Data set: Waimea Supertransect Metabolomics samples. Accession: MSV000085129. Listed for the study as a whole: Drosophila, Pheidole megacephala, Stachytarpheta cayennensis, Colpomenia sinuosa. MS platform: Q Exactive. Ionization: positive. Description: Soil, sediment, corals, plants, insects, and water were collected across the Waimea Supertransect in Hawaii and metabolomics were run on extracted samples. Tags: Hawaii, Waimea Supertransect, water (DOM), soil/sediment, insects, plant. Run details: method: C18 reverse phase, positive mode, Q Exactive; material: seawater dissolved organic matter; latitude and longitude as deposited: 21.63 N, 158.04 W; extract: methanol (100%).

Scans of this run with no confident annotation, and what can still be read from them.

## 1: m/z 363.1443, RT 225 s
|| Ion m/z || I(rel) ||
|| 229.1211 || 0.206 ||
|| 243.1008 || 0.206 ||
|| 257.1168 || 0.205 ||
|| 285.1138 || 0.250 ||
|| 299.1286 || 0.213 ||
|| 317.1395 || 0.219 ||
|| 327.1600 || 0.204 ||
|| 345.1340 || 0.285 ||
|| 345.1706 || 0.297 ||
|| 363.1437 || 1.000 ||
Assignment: C19H23O7+; most likely C19H22O7 as [M+H]+. No structure assigned.
Peaks: 285.1138 C17H17O4+ (C2H6O3 lost); 299.1286 C18H19O4+ (CH2O2 + H2O lost); 317.1395 C18H21O5+ (CH2O2 lost); 345.1340 C19H21O6+ (H2O lost); 363.1437 precursor

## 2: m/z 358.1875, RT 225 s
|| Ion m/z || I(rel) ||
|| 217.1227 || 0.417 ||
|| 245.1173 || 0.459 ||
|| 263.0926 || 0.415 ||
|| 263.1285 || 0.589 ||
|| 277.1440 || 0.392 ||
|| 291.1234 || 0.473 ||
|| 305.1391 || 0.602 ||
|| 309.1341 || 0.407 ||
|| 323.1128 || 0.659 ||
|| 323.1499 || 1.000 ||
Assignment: C17H28NO7+; most likely C17H24O7 as [M+NH4]+. No structure assigned.
Peaks: 217.1227 C14H17O2+; 245.1173 C15H17O3+; 263.0926 C14H15O5+ (C3H13NO2 lost); 263.1285 C15H19O4+ (C2H9NO3 lost); 277.1440 C16H21O4+ (CH7NO3 lost); 291.1234 C16H19O5+ (CH9NO2 lost); 305.1391 C17H21O5+ (2 H2O + NH3 lost); 309.1341 C16H21O6+ (CH7NO lost); 323.1499 C17H23O6+ (H2O + NH3 lost)

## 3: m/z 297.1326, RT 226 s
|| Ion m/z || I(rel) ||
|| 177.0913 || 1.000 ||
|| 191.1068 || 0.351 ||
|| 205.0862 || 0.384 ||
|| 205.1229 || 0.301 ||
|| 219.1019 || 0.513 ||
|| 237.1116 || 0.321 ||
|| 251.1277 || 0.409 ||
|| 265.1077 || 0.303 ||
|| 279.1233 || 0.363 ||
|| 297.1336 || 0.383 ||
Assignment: C15H21O6+; most likely C15H20O6 as [M+H]+. No structure assigned.
Peaks: 177.0913 C11H13O2+; 191.1068 C12H15O2+; 205.0862 C12H13O3+ (C3H8O3 lost); 205.1229 C13H17O2+ (C2H4O4 lost); 219.1019 C13H15O3+ (C2H6O3 lost); 265.1077 C14H17O5+ (CH4O lost); 279.1233 C15H19O5+ (H2O lost); 297.1336 precursor

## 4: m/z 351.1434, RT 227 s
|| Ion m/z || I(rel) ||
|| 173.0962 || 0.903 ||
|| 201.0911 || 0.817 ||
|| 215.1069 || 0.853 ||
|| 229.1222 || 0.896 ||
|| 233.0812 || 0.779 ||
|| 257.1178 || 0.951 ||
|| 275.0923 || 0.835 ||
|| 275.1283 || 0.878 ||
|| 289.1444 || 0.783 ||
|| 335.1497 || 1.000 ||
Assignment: Ion formula probably C18H23O7+. This scan alone may not settle the call.
Peaks: 173.0962 C12H13O+; 201.0911 C13H13O2+; 215.1069 C14H15O2+; 233.0812 C13H13O4+; 257.1178 C16H17O3+ (C2H6O4 lost); 275.0923 C15H15O5+ (C3H8O2 lost); 275.1283 C16H19O4+ (C2H4O3 lost); 289.1444 C17H21O4+ (CH2O3 lost)

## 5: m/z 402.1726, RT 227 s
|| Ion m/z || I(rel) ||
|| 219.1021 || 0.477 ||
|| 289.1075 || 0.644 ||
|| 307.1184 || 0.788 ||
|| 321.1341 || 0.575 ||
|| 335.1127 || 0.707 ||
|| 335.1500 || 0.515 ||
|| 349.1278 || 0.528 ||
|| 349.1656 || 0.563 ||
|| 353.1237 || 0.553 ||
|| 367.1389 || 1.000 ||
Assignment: Reads as metal adduct ion.

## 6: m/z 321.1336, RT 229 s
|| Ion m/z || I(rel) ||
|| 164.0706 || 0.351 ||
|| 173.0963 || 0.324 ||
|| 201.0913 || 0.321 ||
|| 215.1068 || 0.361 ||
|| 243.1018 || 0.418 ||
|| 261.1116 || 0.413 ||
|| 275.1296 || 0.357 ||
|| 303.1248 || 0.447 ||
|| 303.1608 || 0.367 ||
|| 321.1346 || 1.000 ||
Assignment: Ion formula probably C17H21O6+. This scan alone may not settle the call.
Peaks: 173.0963 C12H13O+; 201.0913 C13H13O2+; 215.1068 C14H15O2+; 243.1018 C15H15O3+ (C2H6O3 lost); 275.1296 C16H19O4+ (CH2O2 lost); 303.1248 C17H19O5+ (H2O lost); 321.1346 precursor

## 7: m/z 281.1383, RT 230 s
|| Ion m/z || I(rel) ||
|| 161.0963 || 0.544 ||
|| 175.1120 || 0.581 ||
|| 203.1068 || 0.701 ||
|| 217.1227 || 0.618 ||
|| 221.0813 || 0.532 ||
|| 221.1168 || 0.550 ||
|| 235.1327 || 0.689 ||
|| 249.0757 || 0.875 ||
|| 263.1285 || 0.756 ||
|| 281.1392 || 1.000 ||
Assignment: C15H21O5+; most likely C15H20O5 as [M+H]+. No structure assigned.
Peaks: 161.0963 C11H13O+; 175.1120 C12H15O+; 203.1068 C13H15O2+ (C2H6O3 lost); 217.1227 C14H17O2+ (CH2O2 + H2O lost); 221.0813 C12H13O4+ (C3H8O lost); 263.1285 C15H19O4+ (H2O lost); 281.1392 precursor

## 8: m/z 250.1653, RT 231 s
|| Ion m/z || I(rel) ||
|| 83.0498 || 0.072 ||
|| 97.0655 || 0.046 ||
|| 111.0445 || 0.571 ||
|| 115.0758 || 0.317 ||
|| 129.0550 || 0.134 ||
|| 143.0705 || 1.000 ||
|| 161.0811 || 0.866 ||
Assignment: C11H24NO5+; most likely C11H20O5 as [M+NH4]+. No structure assigned.
Possible structures for C11H20O5 [M+NH4]+ (probability): 7-(4-hydroxybutoxy)-7-oxoheptanoic acid, O=C(O)CCCCCC(=O)OCCCCO (0.11); 6-O-(4-hydroxybutyl) 1-O-methyl hexanedioate, COC(=O)CCCCC(=O)OCCCCO (0.08); something else (0.81)
Peaks: 83.0498 C5H7O+; 97.0655 C6H9O+; 111.0445 C6H7O2+; 115.0758 C6H11O2+; 129.0550 C6H9O3+; 161.0811 C7H13O4+ (C4H11NO lost)

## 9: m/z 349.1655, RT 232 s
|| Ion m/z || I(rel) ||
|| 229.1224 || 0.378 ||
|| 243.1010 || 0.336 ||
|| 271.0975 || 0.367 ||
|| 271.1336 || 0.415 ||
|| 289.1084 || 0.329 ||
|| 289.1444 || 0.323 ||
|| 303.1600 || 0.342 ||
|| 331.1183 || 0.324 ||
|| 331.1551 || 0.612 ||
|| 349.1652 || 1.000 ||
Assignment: The ion is C19H25O6+. This scan alone may not settle the call.
Peaks: 229.1224 C15H17O2+; 271.0975 C16H15O4+ (C3H10O2 lost); 271.1336 C17H19O3+ (C2H6O3 lost); 289.1084 C16H17O5+ (C3H8O lost); 289.1444 C17H21O4+ (C2H4O2 lost); 303.1600 C18H23O4+ (CH2O2 lost); 331.1551 C19H23O5+ (H2O lost); 349.1652 precursor

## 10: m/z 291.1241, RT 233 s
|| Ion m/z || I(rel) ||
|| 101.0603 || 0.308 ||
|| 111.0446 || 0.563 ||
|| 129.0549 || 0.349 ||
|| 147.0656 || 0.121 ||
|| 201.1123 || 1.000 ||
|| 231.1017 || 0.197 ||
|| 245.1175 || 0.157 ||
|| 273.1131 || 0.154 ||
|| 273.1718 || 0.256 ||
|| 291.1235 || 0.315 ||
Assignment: Ion formula probably C16H19O5+. May be an in-source fragment.
Peaks: 101.0603 C5H9O2+; 111.0446 C6H7O2+; 129.0549 C6H9O3+; 147.0656 C6H11O4+; 231.1017 C14H15O3+ (C2H4O2 lost); 245.1175 C15H17O3+ (CH2O2 lost); 273.1131 C16H17O4+ (H2O lost); 291.1235 precursor

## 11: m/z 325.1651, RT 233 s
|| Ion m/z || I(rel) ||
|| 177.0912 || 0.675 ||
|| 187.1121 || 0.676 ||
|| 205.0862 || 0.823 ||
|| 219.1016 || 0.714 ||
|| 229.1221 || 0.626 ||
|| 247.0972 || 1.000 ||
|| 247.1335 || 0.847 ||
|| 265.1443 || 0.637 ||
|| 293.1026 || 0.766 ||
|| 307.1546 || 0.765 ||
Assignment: C17H25O6+; most likely C17H24O6 as [M+H]+. No structure assigned.
Peaks: 177.0912 C11H13O2+; 187.1121 C13H15O+; 205.0862 C12H13O3+; 219.1016 C13H15O3+; 247.0972 C14H15O4+ (C3H10O2 lost); 247.1335 C15H19O3+ (C2H6O3 lost); 265.1443 C15H21O4+ (C2H4O2 lost); 307.1546 C17H23O5+ (H2O lost)

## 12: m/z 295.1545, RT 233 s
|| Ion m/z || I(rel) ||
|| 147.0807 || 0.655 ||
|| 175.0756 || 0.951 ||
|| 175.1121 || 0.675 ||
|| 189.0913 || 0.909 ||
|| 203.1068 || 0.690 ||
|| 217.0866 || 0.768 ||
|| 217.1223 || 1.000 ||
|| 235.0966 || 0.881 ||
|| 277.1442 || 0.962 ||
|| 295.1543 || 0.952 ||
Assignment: C16H23O5+; most likely C16H22O5 as [M+H]+. No structure assigned.
Peaks: 147.0807 C10H11O+; 175.0756 C11H11O2+; 175.1121 C12H15O+; 189.0913 C12H13O2+; 203.1068 C13H15O2+ (C3H8O3 lost); 217.0866 C13H13O3+ (C3H10O2 lost); 235.0966 C13H15O4+ (C3H8O lost); 277.1442 C16H21O4+ (H2O lost); 295.1543 precursor

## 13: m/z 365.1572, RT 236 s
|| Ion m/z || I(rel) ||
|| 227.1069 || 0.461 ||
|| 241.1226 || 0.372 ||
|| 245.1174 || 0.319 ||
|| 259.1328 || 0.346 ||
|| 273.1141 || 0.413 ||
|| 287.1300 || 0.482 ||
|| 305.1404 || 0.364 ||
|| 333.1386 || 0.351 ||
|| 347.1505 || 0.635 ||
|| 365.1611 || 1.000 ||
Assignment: C19H25O7+; most likely C19H24O7 as [M+H]+. No structure assigned.
Peaks: 227.1069 C15H15O2+; 241.1226 C16H17O2+; 245.1174 C15H17O3+; 273.1141 C16H17O4+ (C3H8O3 lost); 287.1300 C17H19O4+ (C2H6O3 lost); 305.1404 C17H21O5+ (C2H4O2 lost); 347.1505 C19H23O6+ (H2O lost); 365.1611 precursor

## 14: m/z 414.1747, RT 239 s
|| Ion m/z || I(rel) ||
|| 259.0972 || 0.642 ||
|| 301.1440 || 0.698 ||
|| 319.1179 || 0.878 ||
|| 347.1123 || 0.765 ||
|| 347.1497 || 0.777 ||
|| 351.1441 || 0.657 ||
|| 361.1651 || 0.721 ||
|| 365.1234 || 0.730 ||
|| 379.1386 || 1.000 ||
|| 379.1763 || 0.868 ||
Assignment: C19H28NO9+; most likely C19H24O9 as [M+NH4]+. No structure assigned.
Peaks: 301.1440 C18H21O4+; 319.1179 C17H19O6+ (C2H9NO3 lost); 351.1441 C18H23O7+ (CH5NO2 lost); 365.1234 C18H21O8+ (CH7NO lost)

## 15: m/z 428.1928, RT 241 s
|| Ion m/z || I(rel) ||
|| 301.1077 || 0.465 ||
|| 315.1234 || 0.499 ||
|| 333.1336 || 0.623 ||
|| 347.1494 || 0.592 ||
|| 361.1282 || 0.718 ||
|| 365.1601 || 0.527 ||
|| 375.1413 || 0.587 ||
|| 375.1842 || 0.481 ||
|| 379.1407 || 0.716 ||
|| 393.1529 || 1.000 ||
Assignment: C20H30NO9+; most likely C20H26O9 as [M+NH4]+. No structure assigned.
Peaks: 301.1077 C17H17O5+; 315.1234 C18H19O5+; 333.1336 C18H21O6+ (C2H9NO3 lost); 347.1494 C19H23O6+ (CH7NO3 lost); 361.1282 C19H21O7+ (CH9NO2 lost); 365.1601 C19H25O7+ (CH5NO2 lost); 379.1407 C19H23O8+ (CH7NO lost)

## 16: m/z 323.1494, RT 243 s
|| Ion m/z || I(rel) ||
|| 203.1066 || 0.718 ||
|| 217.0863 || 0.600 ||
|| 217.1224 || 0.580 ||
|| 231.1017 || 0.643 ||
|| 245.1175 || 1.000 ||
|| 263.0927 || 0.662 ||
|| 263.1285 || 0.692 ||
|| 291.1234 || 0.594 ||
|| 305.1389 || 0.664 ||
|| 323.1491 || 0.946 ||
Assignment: C17H23O6+; most likely C17H22O6 as [M+H]+. No structure assigned.
Peaks: 217.0863 C13H13O3+; 217.1224 C14H17O2+; 231.1017 C14H15O3+ (C3H8O3 lost); 245.1175 C15H17O3+ (C2H6O3 lost); 263.0927 C14H15O5+ (C3H8O lost); 263.1285 C15H19O4+ (C2H4O2 lost); 291.1234 C16H19O5+ (CH4O lost); 305.1389 C17H21O5+ (H2O lost); 323.1491 precursor

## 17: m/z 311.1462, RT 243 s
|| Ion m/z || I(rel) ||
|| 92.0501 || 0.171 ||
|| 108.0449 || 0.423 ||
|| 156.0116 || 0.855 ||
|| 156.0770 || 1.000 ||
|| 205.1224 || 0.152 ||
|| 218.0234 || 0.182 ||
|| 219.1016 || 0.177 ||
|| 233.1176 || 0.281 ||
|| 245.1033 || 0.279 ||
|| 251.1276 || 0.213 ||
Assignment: Ion formula probably C14H24NaO6+. The call may need more than this one scan.
Peaks: 205.1224 C13H17O2+; 219.1016 C13H15O3+ (CH9NaO3 lost); 233.1176 C14H17O3+ (H7NaO3 lost); 245.1033 C11H17O6+ (C3H7Na lost); 251.1276 C12H20NaO4+ (C2H4O2 lost)

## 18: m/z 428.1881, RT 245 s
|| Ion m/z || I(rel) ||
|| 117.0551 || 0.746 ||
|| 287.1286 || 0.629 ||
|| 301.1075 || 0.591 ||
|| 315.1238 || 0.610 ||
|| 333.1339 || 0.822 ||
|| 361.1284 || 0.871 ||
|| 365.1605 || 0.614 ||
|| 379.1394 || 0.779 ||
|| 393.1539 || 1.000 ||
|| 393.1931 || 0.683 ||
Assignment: Reads as metal adduct ion.

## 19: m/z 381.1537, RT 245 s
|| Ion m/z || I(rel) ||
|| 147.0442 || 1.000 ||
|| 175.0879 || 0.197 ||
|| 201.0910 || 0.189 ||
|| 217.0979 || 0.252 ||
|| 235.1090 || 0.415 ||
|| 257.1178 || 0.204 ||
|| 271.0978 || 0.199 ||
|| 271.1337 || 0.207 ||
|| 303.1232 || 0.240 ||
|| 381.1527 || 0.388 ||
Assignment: Ion formula probably C19H25O8+.
Peaks: 147.0442 C9H7O2+; 201.0910 C13H13O2+; 257.1178 C16H17O3+; 271.0978 C16H15O4+; 271.1337 C17H19O3+; 303.1232 C17H19O5+ (C2H6O3 lost); 381.1527 precursor

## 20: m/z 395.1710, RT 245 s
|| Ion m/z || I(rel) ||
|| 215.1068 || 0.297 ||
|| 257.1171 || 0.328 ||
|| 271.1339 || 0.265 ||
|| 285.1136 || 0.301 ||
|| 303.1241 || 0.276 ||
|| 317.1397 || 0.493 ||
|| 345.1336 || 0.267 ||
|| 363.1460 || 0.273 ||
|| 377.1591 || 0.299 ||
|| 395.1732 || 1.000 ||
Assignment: Ion formula probably C20H27O8+.
Peaks: 215.1068 C14H15O2+; 271.1339 C17H19O3+; 285.1136 C17H17O4+; 303.1241 C17H19O5+ (C3H8O3 lost); 317.1397 C18H21O5+ (C2H6O3 lost); 345.1336 C19H21O6+ (CH6O2 lost); 363.1460 C19H23O7+ (CH4O lost); 395.1732 precursor

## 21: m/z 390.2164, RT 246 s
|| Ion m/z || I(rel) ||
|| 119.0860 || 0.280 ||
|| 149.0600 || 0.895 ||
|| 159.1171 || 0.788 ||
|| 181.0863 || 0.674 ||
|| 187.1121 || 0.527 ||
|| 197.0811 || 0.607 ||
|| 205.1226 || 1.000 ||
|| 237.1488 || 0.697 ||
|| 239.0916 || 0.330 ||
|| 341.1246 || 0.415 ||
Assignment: By mass alone: 159.1171 C12H15+, 119.0860 C9H11+. No formula scored well. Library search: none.

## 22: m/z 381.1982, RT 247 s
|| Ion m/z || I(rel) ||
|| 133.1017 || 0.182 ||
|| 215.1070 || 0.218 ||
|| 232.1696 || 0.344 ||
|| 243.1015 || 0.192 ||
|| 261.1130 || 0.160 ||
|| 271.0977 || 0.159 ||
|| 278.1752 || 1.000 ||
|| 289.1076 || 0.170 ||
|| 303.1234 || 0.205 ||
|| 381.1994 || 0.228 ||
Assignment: By mass alone: 133.1017 C10H13+. No formula scored well. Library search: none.

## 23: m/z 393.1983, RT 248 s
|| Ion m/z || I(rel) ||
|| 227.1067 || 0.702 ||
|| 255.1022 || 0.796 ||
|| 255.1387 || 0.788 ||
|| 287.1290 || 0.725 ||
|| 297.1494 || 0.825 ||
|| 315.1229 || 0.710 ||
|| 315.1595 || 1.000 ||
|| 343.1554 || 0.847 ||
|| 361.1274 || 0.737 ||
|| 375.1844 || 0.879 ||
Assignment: Reads as metal adduct ion.

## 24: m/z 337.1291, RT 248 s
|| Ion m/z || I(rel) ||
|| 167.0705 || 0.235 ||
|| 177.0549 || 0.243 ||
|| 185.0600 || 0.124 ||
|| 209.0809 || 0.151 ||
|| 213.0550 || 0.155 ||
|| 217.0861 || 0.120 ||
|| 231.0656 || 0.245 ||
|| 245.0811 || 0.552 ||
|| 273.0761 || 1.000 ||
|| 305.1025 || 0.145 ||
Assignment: C17H21O7+; most likely C17H20O7 as [M+H]+. No structure assigned.
Peaks: 167.0705 C9H11O3+; 177.0549 C10H9O3+; 185.0600 C12H9O2+; 209.0809 C11H13O4+; 217.0861 C13H13O3+; 231.0656 C13H11O4+; 245.0811 C14H13O4+ (C3H8O3 lost); 273.0761 C15H13O5+ (C2H8O2 lost); 305.1025 C16H17O6+ (CH4O lost)

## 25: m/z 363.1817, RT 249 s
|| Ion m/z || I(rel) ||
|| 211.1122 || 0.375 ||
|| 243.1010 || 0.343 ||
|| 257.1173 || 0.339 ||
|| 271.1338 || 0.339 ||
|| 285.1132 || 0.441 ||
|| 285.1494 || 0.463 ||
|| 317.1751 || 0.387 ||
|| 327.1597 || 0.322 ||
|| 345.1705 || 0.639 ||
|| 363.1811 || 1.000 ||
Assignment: Ion formula probably C20H27O6+.
Peaks: 211.1122 C15H15O+; 257.1173 C16H17O3+; 271.1338 C17H19O3+ (C3H8O3 lost); 285.1132 C17H17O4+ (C3H10O2 lost); 285.1494 C18H21O3+ (C2H6O3 lost); 317.1751 C19H25O4+ (CH2O2 lost); 327.1597 C20H23O4+ (2 H2O lost); 345.1705 C20H25O5+ (H2O lost); 363.1811 precursor

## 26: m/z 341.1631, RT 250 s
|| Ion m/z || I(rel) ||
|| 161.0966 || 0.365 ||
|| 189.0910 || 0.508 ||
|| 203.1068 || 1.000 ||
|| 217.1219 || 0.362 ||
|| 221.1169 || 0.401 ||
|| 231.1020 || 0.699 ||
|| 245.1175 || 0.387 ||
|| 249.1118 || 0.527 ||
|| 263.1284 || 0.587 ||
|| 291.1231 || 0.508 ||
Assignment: No formula scored well. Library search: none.

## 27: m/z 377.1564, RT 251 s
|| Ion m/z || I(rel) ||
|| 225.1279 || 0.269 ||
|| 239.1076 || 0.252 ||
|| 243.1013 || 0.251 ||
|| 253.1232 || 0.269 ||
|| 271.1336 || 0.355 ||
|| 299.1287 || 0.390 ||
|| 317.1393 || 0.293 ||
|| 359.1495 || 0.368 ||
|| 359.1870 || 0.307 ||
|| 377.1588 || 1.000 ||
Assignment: Ion formula probably C18H26NaO7+. Another ion of the same compound would help confirm this.
Peaks: 225.1279 C16H17O+; 239.1076 C16H15O2+; 243.1013 C13H16NaO3+; 253.1232 C17H17O2+; 271.1336 C17H19O3+; 299.1287 C18H19O4+ (H7NaO3 lost); 317.1393 C18H21O5+ (H5NaO2 lost); 359.1495 C18H24NaO6+ (H2O lost); 377.1588 precursor

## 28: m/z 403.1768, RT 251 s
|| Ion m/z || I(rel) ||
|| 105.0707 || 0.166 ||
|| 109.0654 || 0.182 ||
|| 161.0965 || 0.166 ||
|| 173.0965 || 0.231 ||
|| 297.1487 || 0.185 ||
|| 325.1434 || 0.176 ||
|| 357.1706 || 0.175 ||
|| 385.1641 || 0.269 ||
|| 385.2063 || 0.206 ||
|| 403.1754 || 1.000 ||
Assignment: C22H27O7+; most likely C22H26O7 as [M+H]+. No structure assigned. This scan alone may not settle the call.
Possible structures for C22H26O7 [M+H]+ (probability): COC(=O)C1=CCCC2C1C(C(=O)OC)CC(C)C21CC(c2ccoc2)OC1=O (0.04); C=C(C)C1Cc2oc(cc2C(=O)OC)C(C(=C)C)C2OC(=O)C(=CC1O)C2OC (0.03); C=C(C)C1Cc2oc(cc2C(=O)OC)C(C(=C)C)C2C=C(C(=O)O2)C(OC)C1O (0.03); something else (0.90)
Peaks: 105.0707 C8H9+; 109.0654 C7H9O+; 161.0965 C11H13O+; 173.0965 C12H13O+; 297.1487 C19H21O3+; 357.1706 C21H25O5+ (CH2O2 lost); 403.1754 precursor

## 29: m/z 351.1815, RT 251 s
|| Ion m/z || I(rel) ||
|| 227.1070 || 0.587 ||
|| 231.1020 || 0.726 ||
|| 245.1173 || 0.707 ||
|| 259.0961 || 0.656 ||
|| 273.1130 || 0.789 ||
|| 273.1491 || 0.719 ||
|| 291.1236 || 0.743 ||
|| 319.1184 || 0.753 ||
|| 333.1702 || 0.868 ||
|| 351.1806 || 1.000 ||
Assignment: Ion formula probably C19H27O6+.
Peaks: 231.1020 C14H15O3+; 245.1173 C15H17O3+; 273.1130 C16H17O4+ (C3H10O2 lost); 273.1491 C17H21O3+ (C2H6O3 lost); 291.1236 C16H19O5+ (C3H8O lost); 333.1702 C19H25O5+ (H2O lost); 351.1806 precursor

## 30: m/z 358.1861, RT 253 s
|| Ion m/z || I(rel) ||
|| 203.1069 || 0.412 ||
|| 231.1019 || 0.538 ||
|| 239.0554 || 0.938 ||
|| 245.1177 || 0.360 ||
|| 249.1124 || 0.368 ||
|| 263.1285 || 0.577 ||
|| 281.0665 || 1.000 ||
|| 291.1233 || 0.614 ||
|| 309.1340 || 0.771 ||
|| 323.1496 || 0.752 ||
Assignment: C17H28NO7+; most likely C17H24O7 as [M+NH4]+. No structure assigned. Class: Prenol lipids.
Peaks: 231.1019 C14H15O3+; 245.1177 C15H17O3+; 249.1124 C14H17O4+; 263.1285 C15H19O4+ (C2H9NO3 lost); 291.1233 C16H19O5+ (CH9NO2 lost); 309.1340 C16H21O6+ (CH7NO lost); 323.1496 C17H23O6+ (H2O + NH3 lost)

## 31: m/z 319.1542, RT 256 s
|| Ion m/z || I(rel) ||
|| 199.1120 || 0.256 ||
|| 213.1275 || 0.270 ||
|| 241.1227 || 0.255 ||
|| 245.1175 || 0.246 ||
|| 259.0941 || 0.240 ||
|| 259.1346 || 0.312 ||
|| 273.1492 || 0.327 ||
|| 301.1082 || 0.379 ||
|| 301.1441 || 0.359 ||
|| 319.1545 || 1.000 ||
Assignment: The ion is C18H23O5+.
Peaks: 199.1120 C14H15O+; 213.1275 C15H17O+; 241.1227 C16H17O2+ (C2H6O3 lost); 245.1175 C15H17O3+ (C3H6O2 lost); 259.1346 C16H19O3+ (C2H4O2 lost); 273.1492 C17H21O3+ (CH2O2 lost); 301.1441 C18H21O4+ (H2O lost); 319.1545 precursor

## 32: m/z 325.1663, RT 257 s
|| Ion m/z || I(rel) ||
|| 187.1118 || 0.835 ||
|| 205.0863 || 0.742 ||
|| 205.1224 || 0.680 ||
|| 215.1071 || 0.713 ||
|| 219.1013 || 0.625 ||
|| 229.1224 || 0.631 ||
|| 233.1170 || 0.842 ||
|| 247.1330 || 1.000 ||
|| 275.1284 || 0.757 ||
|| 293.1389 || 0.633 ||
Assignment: C17H25O6+; most likely C17H24O6 as [M+H]+. No structure assigned.
Peaks: 187.1118 C13H15O+; 205.0863 C12H13O3+; 205.1224 C13H17O2+; 215.1071 C14H15O2+; 229.1224 C15H17O2+ (C2H8O4 lost); 247.1330 C15H19O3+ (C2H6O3 lost); 275.1284 C16H19O4+ (CH6O2 lost); 293.1389 C16H21O5+ (CH4O lost)

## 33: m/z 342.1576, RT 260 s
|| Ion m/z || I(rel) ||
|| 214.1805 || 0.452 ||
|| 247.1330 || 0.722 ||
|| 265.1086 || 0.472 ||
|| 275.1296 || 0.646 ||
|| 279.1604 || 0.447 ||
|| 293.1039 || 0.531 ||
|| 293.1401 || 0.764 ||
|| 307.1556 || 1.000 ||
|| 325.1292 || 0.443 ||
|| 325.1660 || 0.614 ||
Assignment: No formula scored well. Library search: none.

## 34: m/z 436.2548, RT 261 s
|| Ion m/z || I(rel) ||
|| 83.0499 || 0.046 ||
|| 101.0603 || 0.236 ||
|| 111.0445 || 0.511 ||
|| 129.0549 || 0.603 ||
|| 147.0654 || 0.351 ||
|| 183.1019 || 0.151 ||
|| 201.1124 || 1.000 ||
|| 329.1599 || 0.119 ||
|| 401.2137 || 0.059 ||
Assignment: Likely (AA-BD)2 linear, O=C(O)CCCCC(=O)OCCCCOC(=O)CCCCC(=O)OCCCCO (C20H34O9, [M+NH4]+). Class: Hydroxy acids and derivatives.
Possible structures for C20H34O9 [M+NH4]+ (probability): (AA-BD)2 linear, O=C(O)CCCCC(=O)OCCCCOC(=O)CCCCC(=O)OCCCCO (0.82); something else (0.18)
Peaks: 83.0499 C5H7O+; 101.0603 C5H9O2+ (*CCCCC(=O)O); 111.0445 C6H7O2+; 129.0549 C6H9O3+; 147.0654 C6H11O4+ (*OC(=O)CCCCC(=O)O); 183.1019 C10H15O3+; 201.1124 C10H17O4+
